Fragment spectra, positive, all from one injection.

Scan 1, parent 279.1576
strong (>30%): 95.0852 [C7H11+] 109.1007 [C8H13+] 123.1162 [C9H15+] 149.0224 [C8H5O3+] 201.0447 261.2195
medium (5-30%): 121.1004 [C9H13+] 135.1160 [C10H15+] 137.1315 [C10H17+] 219.0555
Interpretation: Likely formula C16H22O4 ([M+H]+, ion C16H23O4+). Class: Benzene and substituted derivatives. Estimated probability 0.97. RT = 1253 s.
Chance of each structure for C16H22O4 [M+H]+: Dibutyl phthalate, CCCCOC(=O)c1ccccc1C(=O)OCCCC, p=0.30 | Diisobutyl phthalate, CC(C)COC(=O)c1ccccc1C(=O)OCC(C)C, p=0.07 | none of these, p=0.63

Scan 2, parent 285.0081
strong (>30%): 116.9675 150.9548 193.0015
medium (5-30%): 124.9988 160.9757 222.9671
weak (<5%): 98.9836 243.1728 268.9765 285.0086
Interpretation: Likely inorganic or metal-containing ion. Estimated probability 0.80. RT = 1605 s

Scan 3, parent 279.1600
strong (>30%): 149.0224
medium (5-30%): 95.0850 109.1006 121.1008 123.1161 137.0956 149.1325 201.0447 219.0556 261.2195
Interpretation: Small ions: 137.0956 C9H13O+, 123.1161 C9H15+, 121.1008 C9H13+, 109.1006 C8H13+, 95.0850 C7H11+. Formula candidates: C13H27O4S+ (score 0.20, explains 64%). RT = 1558 s

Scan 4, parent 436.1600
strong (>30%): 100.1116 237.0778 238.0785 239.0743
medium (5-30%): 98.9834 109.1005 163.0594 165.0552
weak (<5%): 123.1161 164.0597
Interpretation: Small ions: 109.1005 C8H13+, 100.1116 C6H14N+. RT = 1548 s

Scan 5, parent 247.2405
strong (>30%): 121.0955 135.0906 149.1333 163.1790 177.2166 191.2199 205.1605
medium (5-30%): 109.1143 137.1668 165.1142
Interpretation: Ion formula C18H31+; adduct and structure open. This scan alone may not settle the call. Much of the strong signal is not assigned to this ion. RT = 1312 s

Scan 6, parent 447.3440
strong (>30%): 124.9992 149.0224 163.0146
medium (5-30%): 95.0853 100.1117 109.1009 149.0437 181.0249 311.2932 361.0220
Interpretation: Small ions: 109.1009 C8H13+, 100.1117 C6H14N+, 95.0853 C7H11+. RT = 1313 s

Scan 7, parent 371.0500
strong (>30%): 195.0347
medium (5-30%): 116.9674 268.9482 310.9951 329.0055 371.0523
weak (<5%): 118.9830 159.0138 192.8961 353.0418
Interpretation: Formula candidates: C15H16FN2O4S2+ (score 0.36, explains 96%). RT = 1291 s

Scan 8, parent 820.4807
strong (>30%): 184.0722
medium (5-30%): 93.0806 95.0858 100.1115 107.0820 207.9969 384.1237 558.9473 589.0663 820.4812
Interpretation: Small ions: 100.1115 C6H14N+, 95.0858 C7H11+. RT = 1493 s

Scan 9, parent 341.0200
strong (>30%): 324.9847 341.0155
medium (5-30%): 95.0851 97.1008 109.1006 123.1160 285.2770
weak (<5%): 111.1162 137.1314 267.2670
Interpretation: Small ions: 137.1314 C10H17+, 123.1160 C9H15+, 111.1162 C8H15+, 109.1006 C8H13+, 97.1008 C7H13+, 95.0851 C7H11+. RT = 1597 s

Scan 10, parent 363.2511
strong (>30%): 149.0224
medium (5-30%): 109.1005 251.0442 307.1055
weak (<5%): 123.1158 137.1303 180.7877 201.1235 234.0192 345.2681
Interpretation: Small ions: 109.1005 C8H13+. Formula candidates: C22H35O4+ (score 0.39, explains 37%). RT = 1372 s

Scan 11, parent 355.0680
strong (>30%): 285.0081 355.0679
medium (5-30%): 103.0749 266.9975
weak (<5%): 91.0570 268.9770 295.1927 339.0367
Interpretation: Likely siloxane background ion. Estimated probability 0.95. RT = 1360 s

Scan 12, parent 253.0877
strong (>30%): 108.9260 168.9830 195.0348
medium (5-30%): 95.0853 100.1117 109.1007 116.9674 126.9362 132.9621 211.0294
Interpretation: Small ions: 109.1007 C8H13+, 95.0853 C7H11+. RT = 1499 s

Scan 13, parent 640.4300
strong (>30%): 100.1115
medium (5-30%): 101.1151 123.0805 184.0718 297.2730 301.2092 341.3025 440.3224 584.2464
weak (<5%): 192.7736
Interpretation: Small ions: 123.0805 C8H11O+, 100.1115 C6H14N+. RT = 1353 s

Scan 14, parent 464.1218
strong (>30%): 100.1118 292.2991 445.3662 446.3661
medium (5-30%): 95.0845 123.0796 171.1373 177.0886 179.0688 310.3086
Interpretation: Small ions: 171.1373 C10H19O2+, 100.1118 C6H14N+, 95.0845 C7H11+. RT = 1515 s

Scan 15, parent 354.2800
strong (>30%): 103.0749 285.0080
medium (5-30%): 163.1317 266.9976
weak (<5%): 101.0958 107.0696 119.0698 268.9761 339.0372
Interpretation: Small ions: 103.0749 C5H11O2+. RT = 1370 s

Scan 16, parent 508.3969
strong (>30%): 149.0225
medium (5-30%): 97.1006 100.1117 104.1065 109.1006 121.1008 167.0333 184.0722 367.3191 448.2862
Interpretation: Small ions: 121.1008 C9H13+, 109.1006 C8H13+, 104.1065 C5H14NO+, 100.1117 C6H14N+, 97.1006 C7H13+. RT = 1377 s

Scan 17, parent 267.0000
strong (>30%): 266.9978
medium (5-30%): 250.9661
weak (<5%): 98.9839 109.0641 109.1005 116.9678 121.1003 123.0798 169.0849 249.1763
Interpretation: Not annotated. RT = 1604 s

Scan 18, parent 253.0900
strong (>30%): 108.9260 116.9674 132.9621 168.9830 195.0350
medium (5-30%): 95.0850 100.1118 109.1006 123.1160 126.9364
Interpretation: Small ions: 123.1160 C9H15+, 109.1006 C8H13+, 95.0850 C7H11+. RT = 1437 s

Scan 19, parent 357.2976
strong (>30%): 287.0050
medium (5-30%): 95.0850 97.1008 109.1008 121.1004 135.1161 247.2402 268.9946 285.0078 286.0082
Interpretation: Ion formula C21H41O4+; adduct and structure open. Much of the strong signal is not assigned to this ion. RT = 1330 s

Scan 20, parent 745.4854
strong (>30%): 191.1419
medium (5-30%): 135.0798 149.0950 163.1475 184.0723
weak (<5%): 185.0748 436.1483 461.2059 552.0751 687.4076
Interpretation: Small ions: 163.1475 C12H19+, 135.0798 C9H11O+. RT = 1519 s

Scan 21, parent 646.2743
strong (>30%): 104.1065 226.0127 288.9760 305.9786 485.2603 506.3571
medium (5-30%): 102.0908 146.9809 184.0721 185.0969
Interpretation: Small ions: 104.1065 C5H14NO+, 102.0908 C5H12NO+. RT = 1271 s

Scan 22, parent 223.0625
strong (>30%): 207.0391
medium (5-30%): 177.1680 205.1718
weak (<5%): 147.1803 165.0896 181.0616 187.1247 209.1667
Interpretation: Likely siloxane background ion. This scan alone may not settle the call. Estimated probability 0.93. RT = 1612 s

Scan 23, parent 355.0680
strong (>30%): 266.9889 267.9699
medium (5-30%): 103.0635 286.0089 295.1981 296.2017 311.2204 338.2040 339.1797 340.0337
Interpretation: Likely siloxane background ion. This scan alone may not settle the call. Estimated probability 0.93. RT = 1356 s

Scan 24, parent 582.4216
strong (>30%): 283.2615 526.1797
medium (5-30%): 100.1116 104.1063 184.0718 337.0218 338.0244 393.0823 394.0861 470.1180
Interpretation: Small ions: 104.1063 C5H14NO+, 100.1116 C6H14N+. RT = 1277 s

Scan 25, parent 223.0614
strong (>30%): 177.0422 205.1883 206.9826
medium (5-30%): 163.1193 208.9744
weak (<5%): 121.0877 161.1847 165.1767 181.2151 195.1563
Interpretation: Likely siloxane background ion. This scan alone may not settle the call. Estimated probability 0.93. RT = 1369 s

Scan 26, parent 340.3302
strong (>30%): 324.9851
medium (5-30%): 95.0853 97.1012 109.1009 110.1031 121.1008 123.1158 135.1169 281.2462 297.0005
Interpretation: Small ions: 135.1169 C10H15+, 123.1158 C9H15+, 121.1008 C9H13+, 109.1009 C8H13+, 97.1012 C7H13+, 95.0853 C7H11+. RT = 1314 s

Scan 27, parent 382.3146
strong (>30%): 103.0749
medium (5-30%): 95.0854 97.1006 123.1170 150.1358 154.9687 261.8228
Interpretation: Small ions: 123.1170 C9H15+, 103.0749 C5H11O2+, 97.1006 C7H13+, 95.0854 C7H11+. RT = 1461 s

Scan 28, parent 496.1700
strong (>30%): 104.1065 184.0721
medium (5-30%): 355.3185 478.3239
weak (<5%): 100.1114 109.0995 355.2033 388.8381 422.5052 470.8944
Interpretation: Small ions: 104.1065 C5H14NO+. Formula candidates: C23H31NO9P+ (score 0.19, explains 53%). RT = 1435 s

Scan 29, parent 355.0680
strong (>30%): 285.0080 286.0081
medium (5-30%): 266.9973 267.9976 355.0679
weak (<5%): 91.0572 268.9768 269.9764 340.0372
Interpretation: Likely siloxane background ion. This scan alone may not settle the call. Estimated probability 0.93. RT = 1356 s

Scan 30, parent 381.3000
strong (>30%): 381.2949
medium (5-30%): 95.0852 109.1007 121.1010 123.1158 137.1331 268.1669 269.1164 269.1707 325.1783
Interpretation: Small ions: 123.1158 C9H15+, 121.1010 C9H13+, 109.1007 C8H13+, 95.0852 C7H11+. RT = 1574 s

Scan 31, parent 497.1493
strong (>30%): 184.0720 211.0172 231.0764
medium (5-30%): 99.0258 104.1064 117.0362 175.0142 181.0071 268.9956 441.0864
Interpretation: Neutral losses: C4H8 to 441.0864. Small ions: 104.1064 C5H14NO+. RT = 1315 s

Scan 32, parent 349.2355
strong (>30%): 149.0224 [C8H5O3+]
medium (5-30%): 95.0852 [C7H11+] 107.0853 [C8H11+] 109.1008 [C8H13+] 123.1161 [C9H15+] 149.1307 [C11H17+] 151.1485 154.0727 331.2374 341.0046
Interpretation: Likely formula C21H32O4 ([M+H]+, ion C21H33O4+). Estimated probability 0.79. RT = 1254 s

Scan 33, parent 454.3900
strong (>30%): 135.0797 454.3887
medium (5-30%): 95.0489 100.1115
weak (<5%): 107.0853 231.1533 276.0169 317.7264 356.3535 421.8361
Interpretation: Small ions: 135.0797 C9H11O+, 100.1115 C6H14N+, 95.0489 C6H7O+. RT = 1554 s

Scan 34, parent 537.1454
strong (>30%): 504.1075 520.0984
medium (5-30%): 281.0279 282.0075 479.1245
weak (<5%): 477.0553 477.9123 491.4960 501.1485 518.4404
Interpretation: Likely siloxane background ion. This scan alone may not settle the call. Estimated probability 0.93. RT = 1361 s

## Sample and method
Sample origin: Mus musculus
Instrument: LTQ Orbitrap Velos
This injection: method: lipidomics LC-MS/MS positive mode, LTQ Orbitrap Velos; time: 1 days; material: lung
Title: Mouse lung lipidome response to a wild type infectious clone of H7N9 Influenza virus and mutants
